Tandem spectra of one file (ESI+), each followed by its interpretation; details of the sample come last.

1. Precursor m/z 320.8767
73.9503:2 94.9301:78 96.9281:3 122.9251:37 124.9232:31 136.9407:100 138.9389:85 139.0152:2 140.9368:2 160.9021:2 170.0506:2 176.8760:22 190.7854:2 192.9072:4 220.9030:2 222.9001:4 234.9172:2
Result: Likely inorganic or metal-containing ion. It comes off at 7.1 min. Energy setting: 35.

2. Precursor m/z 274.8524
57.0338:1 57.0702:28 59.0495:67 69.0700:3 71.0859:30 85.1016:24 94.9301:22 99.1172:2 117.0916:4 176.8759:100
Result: Precursor loses H3PO4 to 176.8759. Small ions: 71.0859 C5H11+, 59.0495 C3H7O+, 57.0702 C4H9+. The spectrum may be mixed. It comes off at 7.1 min. Energy setting: 35.

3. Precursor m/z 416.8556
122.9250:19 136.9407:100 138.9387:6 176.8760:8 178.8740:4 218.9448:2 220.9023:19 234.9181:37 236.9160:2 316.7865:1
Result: Likely inorganic or metal-containing ion. It comes off at 7.1 min. Energy setting: 35.

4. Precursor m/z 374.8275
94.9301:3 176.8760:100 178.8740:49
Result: Likely inorganic or metal-containing ion. A better scan would help confirm this. It comes off at 7.1 min. Energy setting: 35.

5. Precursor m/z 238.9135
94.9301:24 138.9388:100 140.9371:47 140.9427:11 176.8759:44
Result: Likely inorganic or metal-containing ion. It comes off at 7.1 min. Energy setting: 35.

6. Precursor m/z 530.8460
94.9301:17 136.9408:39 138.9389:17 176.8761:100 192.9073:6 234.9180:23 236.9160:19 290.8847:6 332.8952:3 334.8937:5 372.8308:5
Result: Likely inorganic or metal-containing ion. It comes off at 7.1 min. Energy setting: 35.

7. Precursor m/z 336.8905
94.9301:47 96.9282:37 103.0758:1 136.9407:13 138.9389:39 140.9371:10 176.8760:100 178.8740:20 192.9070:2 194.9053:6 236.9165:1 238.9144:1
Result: Likely inorganic or metal-containing ion. It comes off at 7.1 min. Energy setting: 35.

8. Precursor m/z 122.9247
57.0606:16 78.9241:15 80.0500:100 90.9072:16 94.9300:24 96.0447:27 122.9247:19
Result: Precursor loses CO to 94.9300. It comes off at 7.1 min. Energy setting: 35.

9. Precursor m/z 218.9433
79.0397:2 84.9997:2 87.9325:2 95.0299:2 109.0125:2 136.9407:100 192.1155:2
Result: Likely inorganic or metal-containing ion. It comes off at 7.1 min. Energy setting: 35.

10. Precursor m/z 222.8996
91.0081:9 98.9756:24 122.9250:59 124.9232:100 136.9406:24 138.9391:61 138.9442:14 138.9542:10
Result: Likely inorganic or metal-containing ion. It comes off at 7.1 min. Energy setting: 35.

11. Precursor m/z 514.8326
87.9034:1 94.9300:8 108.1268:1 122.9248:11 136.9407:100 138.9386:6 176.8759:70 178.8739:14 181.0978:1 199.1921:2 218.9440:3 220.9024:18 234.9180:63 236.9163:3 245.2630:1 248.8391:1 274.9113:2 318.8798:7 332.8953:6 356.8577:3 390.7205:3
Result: Likely inorganic or metal-containing ion. It comes off at 7.1 min. Energy setting: 35.

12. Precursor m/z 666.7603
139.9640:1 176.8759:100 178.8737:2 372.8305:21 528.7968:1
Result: Likely inorganic or metal-containing ion. It comes off at 7.1 min. Energy setting: 35.

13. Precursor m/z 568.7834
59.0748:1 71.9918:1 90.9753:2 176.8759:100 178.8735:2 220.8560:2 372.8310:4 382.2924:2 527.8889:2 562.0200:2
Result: Likely inorganic or metal-containing ion. A better scan would help confirm this. It comes off at 7.1 min. Energy setting: 35.

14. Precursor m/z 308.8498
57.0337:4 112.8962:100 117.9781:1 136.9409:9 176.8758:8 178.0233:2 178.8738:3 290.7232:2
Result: Likely inorganic or metal-containing ion. It comes off at 7.1 min. Energy setting: 35.

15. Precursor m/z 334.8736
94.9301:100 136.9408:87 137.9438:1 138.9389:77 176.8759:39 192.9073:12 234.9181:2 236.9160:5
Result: Likely inorganic or metal-containing ion. The spectrum may be mixed. It comes off at 7.1 min. Energy setting: 35.

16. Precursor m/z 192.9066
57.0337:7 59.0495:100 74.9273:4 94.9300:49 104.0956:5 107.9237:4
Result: Precursor loses H3PO4 to 94.9300. It comes off at 7.1 min. Energy setting: 35.

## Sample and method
Source: Vibrio cholerae
Mass spectrometer: Thermo Fusion Orbitrap
Study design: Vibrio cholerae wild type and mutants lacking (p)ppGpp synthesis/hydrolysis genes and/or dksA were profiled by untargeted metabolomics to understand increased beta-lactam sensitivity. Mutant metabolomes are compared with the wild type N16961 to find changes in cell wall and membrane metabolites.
Material: bacterial cells
Method: hilic pos
Strain: N16961 background
Genotype: wild type
Data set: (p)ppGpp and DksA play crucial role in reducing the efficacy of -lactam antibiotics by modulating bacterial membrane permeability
